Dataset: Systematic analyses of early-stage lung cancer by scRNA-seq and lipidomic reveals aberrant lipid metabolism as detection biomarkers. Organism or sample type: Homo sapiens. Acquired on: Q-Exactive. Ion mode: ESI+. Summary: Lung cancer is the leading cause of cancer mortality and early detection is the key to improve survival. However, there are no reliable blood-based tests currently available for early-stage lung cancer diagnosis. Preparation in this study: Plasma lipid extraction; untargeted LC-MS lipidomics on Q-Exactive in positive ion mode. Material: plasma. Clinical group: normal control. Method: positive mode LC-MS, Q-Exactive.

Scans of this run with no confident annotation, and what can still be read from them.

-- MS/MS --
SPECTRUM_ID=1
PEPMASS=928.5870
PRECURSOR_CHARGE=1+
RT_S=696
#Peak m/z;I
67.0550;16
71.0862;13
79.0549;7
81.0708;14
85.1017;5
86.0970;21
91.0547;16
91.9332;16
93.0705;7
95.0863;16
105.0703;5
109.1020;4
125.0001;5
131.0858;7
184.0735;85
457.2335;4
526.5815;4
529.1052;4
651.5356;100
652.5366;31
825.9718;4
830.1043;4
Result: Best ion formula, uncertain: C49H87NO13P+. This scan alone may not settle the call.
Peak formulas, by exact mass: m/z 67.0550 C5H7+; m/z 71.0862 C5H11+; m/z 79.0549 C6H7+; m/z 81.0708 C6H9+; m/z 85.1017 C6H13+; m/z 91.0547 C7H7+; m/z 93.0705 C7H9+; m/z 95.0863 C7H11+; m/z 105.0703 C8H9+; m/z 109.1020 C8H13+; m/z 125.0001 C2H6O4P+; m/z 131.0858 C10H11+

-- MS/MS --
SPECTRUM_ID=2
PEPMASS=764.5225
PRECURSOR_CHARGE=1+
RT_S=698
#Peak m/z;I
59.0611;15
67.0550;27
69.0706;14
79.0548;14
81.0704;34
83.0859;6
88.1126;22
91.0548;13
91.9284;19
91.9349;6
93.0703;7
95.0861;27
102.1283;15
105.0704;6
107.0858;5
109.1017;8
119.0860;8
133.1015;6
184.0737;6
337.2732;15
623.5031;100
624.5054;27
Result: Best ion formula, uncertain: C43H75NO8P+. Class: Glycerophospholipids. This scan alone may not settle the call.
Peak formulas, by exact mass: m/z 67.0550 C5H7+; m/z 69.0706 C5H9+; m/z 79.0548 C6H7+; m/z 81.0704 C6H9+; m/z 83.0859 C6H11+; m/z 88.1126 C5H14N+; m/z 91.0548 C7H7+; m/z 93.0703 C7H9+; m/z 95.0861 C7H11+; m/z 102.1283 C6H16N+; m/z 105.0704 C8H9+; m/z 107.0858 C8H11+; m/z 109.1017 C8H13+; m/z 119.0860 C9H11+; m/z 133.1015 C10H13+; m/z 337.2732 C21H37O3+

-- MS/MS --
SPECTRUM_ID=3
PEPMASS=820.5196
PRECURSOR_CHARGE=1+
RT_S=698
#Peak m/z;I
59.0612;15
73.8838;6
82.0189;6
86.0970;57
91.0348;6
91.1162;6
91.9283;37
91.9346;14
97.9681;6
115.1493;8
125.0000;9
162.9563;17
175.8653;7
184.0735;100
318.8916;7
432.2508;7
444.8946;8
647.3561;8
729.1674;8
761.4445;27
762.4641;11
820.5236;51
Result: Best ion formula, uncertain: C44H80KNO8P+.
Peak formulas, by exact mass: m/z 86.0970 C5H12N+; m/z 115.1493 C8H19+; m/z 162.9563 C2H5KO4P+; m/z 762.4641 C41H72KO8P+•; m/z 820.5236 precursor

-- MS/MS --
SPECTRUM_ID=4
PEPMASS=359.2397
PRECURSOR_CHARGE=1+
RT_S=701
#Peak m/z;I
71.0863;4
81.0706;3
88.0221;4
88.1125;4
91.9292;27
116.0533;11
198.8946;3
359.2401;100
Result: Ion formula C17H36NaO6+; adduct and structure open. This ion alone may not settle the call.

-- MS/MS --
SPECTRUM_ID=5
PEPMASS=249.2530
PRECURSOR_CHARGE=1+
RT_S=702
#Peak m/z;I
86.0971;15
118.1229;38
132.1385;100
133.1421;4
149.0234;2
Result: Fragments with one fitting formula: 132.1385 C7H18NO+, 118.1229 C6H16NO+. No formula scored well. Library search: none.

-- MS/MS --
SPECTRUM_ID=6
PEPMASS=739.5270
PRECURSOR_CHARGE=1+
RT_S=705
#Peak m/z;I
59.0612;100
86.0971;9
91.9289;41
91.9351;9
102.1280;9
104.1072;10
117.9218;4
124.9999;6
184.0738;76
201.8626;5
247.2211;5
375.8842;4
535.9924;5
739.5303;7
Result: Fragments with one fitting formula: 104.1072 C5H14NO+, 102.1280 C6H16N+, 86.0971 C5H12N+, 59.0612 C2H7N2+. No formula scored well. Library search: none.

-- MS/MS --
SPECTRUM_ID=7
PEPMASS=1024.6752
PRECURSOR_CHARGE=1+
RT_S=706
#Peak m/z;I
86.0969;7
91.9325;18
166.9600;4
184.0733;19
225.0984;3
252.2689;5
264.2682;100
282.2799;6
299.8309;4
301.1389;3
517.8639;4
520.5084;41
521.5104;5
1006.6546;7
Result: C52H98NO18+; most likely C52H97NO18 as [M+H]+. No structure assigned. Class: Sphingolipids.
Peak formulas, by exact mass: m/z 86.0969 C5H12N+; m/z 252.2689 C17H34N+; m/z 264.2682 C18H34N+; m/z 282.2799 C18H36NO+
Possible structures for C52H97NO18 [M+H]+ (probability): 30% CCCCCCCCCCCCCC=CC(O)C(COC1OC(CO)C(OC2OC(CO)C(OC3OC(CO)C(O)C(O)C3O)C(O)C2O)C(O)C1O)NC(=O)CCCCCCCCCCCCCCC; 16% iGb3Cer d18:1/16:0, CCCCCCCCCCCCCC=CC(O)C(COC1OC(CO)C(OC2OC(CO)C(O)C(OC3OC(CO)C(O)C(O)C3O)C2O)C(O)C1O)NC(=O)CCCCCCCCCCCCCCC; 7% CCCCCCCCCCCCCC=CC(O)C(COC1OC(COC2OC(COC3OC(CO)C(O)C(O)C3O)C(O)C(O)C2O)C(O)C(O)C1O)NC(=O)CCCCCCCCCCCCCCC; 47% something else

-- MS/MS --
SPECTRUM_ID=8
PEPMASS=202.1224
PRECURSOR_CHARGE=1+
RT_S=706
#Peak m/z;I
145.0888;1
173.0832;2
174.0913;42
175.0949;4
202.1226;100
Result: [M+H]+ of C13H15NO; best candidate, uncertain: 6-ethoxy-2,4-dimethylquinoline, CCOc1ccc2nc(C)cc(C)c2c1.
Peak formulas, by exact mass: m/z 174.0913 C11H12NO+; m/z 202.1226 precursor
Possible structures for C13H15NO [M+H]+ (probability): 66% 6-ethoxy-2,4-dimethylquinoline, CCOc1ccc2nc(C)cc(C)c2c1; 34% something else
